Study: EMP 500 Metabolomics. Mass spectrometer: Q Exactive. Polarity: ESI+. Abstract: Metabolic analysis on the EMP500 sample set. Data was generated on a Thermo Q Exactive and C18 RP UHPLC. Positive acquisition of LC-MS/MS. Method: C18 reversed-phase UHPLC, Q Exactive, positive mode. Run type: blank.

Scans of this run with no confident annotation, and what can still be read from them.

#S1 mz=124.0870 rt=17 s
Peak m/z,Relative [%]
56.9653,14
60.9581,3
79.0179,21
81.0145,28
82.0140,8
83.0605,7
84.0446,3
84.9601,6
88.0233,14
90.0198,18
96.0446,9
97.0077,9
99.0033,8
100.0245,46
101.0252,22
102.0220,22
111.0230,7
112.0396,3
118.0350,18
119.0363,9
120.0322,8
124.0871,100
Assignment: Best ion formula, uncertain: C6H10N3+. The call may need more than this one scan.

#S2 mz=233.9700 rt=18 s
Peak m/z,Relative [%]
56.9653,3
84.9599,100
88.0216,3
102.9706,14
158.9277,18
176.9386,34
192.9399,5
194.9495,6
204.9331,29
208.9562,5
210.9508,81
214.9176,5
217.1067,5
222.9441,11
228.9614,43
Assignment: Likely inorganic or metal-containing ion. Estimated probability 0.80.

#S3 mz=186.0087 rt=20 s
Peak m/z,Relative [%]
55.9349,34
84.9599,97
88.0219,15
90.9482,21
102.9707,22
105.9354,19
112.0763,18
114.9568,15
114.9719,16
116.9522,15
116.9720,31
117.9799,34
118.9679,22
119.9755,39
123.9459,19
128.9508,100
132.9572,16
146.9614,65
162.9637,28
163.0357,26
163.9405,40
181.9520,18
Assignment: Likely inorganic or metal-containing ion. Estimated probability 0.80.

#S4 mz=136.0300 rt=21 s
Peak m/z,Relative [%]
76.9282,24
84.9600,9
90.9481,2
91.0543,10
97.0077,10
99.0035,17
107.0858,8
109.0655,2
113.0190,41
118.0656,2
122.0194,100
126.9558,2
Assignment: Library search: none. No confident formula.

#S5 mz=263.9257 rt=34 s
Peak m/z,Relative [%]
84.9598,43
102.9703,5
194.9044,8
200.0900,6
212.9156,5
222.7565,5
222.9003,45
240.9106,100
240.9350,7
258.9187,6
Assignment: Likely inorganic or metal-containing ion. Estimated probability 0.80.

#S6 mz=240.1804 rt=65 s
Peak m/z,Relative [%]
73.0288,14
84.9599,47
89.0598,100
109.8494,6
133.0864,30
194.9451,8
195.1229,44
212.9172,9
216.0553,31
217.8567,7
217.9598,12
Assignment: [M+NH4]+ of C10H22O5; a weak lead is 3,6,9,12-Tetraoxatetradecan-1-ol, CCOCCOCCOCCOCCO or something close to it. Estimated probability 0.52.
Possible structures for C10H22O5 [M+NH4]+ (probability): 3,6,9,12-Tetraoxatetradecan-1-ol, CCOCCOCCOCCOCCO 41%; none of these 59%
Peak assignments: 195.1229 = C8H19O5+ (loss of C2H7N); 89.0598 = C4H9O2+; 73.0288 = C3H5O2+

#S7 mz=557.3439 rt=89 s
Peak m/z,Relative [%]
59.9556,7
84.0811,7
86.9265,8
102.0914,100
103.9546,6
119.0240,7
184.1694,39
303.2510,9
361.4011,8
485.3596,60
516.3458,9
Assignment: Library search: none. No confident formula. By mass alone: 102.0914 C5H12NO+, 84.0811 C5H10N+.

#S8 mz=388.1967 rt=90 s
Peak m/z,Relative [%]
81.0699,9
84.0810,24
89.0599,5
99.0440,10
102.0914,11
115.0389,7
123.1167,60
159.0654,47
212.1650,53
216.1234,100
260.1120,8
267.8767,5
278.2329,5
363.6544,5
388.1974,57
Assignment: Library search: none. Candidate ion formulas, none certain: C18H30NO8+ (score 0.90, explains 89%). Assuming C18H30NO8+: fragments: 260.1120 C11H18NO6+, 216.1234 C10H18NO4+, 212.1650 C12H22NO2+, 159.0654 C7H11O4+, 123.1167 C9H15+, 115.0389 C5H7O3+, 99.0440 C5H7O2+, 89.0599 C4H9O2+, 81.0699 C6H9+. Neutral losses: C6H8O6 to 212.1650.

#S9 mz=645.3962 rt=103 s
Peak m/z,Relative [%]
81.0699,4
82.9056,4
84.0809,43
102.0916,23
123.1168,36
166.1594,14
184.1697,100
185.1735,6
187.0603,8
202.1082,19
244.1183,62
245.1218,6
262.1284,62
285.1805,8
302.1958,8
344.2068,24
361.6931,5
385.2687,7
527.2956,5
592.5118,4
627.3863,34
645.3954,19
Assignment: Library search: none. Candidate ion formulas, none certain: C32H57N2O11+ (score 0.57, explains 90%). Top candidate: [M+H]+ of C32H56N2O11. Assuming C32H57N2O11+: peaks explained: 627.3863 C32H55N2O10+, 527.2956 C26H43N2O9+, 385.2687 C20H37N2O5+, 344.2068 C17H30NO6+, 302.1958 C15H28NO5+, 285.1805 C14H25N2O4+, 262.1284 C11H20NO6+, 244.1183 C11H18NO5+, 202.1082 C9H16NO4+, 187.0603 C8H11O5+, 184.1697 C11H22NO+, 166.1594 C11H20N+, 123.1168 C9H15+, 102.0916 C5H12NO+, 84.0809 C5H10N+, 81.0699 C6H9+. Neutral losses: H2O to 627.3863.

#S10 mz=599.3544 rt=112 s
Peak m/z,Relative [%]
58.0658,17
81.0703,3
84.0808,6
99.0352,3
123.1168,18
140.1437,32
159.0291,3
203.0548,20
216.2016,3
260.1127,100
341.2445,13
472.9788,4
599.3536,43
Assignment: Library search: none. Candidate ion formulas, none certain: C30H51N2O10+ (score 0.59, explains 87%). Assuming C30H51N2O10+: main product ions: 341.2445 C18H33N2O4+, 260.1127 C11H18NO6+, 203.0548 C8H11O6+, 140.1437 C9H18N+, 123.1168 C9H15+, 84.0808 C5H10N+, 58.0658 C3H8N+.

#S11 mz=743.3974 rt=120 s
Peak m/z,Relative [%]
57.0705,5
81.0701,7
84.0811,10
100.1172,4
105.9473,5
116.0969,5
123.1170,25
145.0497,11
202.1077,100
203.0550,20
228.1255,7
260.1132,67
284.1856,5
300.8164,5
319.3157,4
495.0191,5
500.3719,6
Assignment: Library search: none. Candidate ion formulas, none certain: C36H59N2O14+ (score 0.23, explains 78%). By mass alone: 123.1170 C9H15+, 84.0811 C5H10N+, 81.0701 C6H9+.

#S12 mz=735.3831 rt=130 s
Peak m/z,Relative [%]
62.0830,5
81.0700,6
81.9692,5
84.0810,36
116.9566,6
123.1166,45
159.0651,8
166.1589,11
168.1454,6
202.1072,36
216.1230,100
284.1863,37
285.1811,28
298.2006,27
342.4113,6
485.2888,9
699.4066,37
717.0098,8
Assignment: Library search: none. No confident formula. Neutral losses: HCl to 699.4066. By mass alone: 166.1589 C11H20N+, 123.1166 C9H15+, 84.0810 C5H10N+, 81.0700 C6H9+. Commonly read as 84.0810 (lysine or pipecolate immonium), though other structures fit.

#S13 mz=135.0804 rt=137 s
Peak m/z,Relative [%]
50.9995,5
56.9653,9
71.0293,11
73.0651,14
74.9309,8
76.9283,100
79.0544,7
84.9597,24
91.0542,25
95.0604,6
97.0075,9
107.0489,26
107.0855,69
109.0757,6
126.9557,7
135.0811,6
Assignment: Composition C9H11O+; not identified further. A better scan would help confirm this.

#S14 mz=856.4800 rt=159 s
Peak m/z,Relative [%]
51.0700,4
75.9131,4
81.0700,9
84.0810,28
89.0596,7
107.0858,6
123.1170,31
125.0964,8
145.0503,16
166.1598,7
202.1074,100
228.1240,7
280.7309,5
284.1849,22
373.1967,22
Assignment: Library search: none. No confident formula. By mass alone: 166.1598 C11H20N+, 125.0964 C8H13O+, 123.1170 C9H15+, 107.0858 C8H11+, 89.0596 C4H9O2+, 84.0810 C5H10N+, 81.0700 C6H9+. Commonly read as 84.0810 (lysine or pipecolate immonium), though other structures fit.

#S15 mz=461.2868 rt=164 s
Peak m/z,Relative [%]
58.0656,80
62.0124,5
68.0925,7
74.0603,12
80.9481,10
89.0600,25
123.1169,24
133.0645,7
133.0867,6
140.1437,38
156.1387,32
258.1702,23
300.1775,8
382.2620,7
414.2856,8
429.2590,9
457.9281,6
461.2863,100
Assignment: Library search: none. Candidate ion formulas, none certain: C22H41N2O8+ (score 0.24, explains 76%). By mass alone: 156.1387 C9H18NO+, 140.1437 C9H18N+, 133.0867 C6H13O3+, 123.1169 C9H15+, 89.0600 C4H9O2+, 74.0603 C3H8NO+, 58.0656 C3H8N+. Commonly read as 89.0600 (polyethylene glycol unit), though other structures fit.

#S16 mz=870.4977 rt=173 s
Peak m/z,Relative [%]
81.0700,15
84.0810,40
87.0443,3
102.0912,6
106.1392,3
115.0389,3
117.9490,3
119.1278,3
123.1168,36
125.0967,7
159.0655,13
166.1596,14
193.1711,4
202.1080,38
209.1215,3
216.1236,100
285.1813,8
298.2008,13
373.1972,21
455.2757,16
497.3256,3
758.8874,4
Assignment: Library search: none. No confident formula. By mass alone: 166.1596 C11H20N+, 125.0967 C8H13O+, 123.1168 C9H15+, 84.0810 C5H10N+, 81.0700 C6H9+. Commonly read as 84.0810 (lysine or pipecolate immonium), though other structures fit.

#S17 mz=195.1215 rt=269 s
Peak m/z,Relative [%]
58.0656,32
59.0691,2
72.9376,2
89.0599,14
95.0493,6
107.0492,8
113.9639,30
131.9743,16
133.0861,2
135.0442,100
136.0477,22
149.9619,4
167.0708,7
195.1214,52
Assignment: Tentatively (4-carboxyphenyl)methyl-trimethylazanium, C[N+](C)(C)Cc1ccc(C(=O)O)cc1 (C11H16NO2, [M]+). The selected precursor is its M+1 isotope peak. Estimated probability 0.53.

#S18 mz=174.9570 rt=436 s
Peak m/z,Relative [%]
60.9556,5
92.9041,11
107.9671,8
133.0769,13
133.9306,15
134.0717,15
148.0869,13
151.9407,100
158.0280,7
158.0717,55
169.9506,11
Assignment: Likely inorganic or metal-containing ion. Estimated probability 0.80.

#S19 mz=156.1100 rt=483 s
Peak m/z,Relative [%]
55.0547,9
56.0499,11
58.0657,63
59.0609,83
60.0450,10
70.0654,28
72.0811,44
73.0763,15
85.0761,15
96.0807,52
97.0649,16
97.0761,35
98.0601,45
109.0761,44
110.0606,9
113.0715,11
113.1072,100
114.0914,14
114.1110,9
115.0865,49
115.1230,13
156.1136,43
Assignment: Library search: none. No confident formula. By mass alone: 73.0763 C3H9N2+, 72.0811 C4H10N+, 60.0450 C2H6NO+, 59.0609 C2H7N2+, 58.0657 C3H8N+.

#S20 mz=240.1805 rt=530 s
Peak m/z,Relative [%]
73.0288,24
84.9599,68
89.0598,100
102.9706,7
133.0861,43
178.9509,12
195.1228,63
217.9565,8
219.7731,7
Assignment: [M+NH4]+ of C10H22O5; a weak lead is 3,6,9,12-Tetraoxatetradecan-1-ol, CCOCCOCCOCCOCCO or something close to it. Likely class: Organooxygen compounds. Estimated probability 0.52.
Possible structures for C10H22O5 [M+NH4]+ (probability): 3,6,9,12-Tetraoxatetradecan-1-ol, CCOCCOCCOCCOCCO 43%; none of these 57%
Peak assignments: 195.1228 = C8H19O5+ (loss of C2H7N); 89.0598 = C4H9O2+; 73.0288 = C3H5O2+
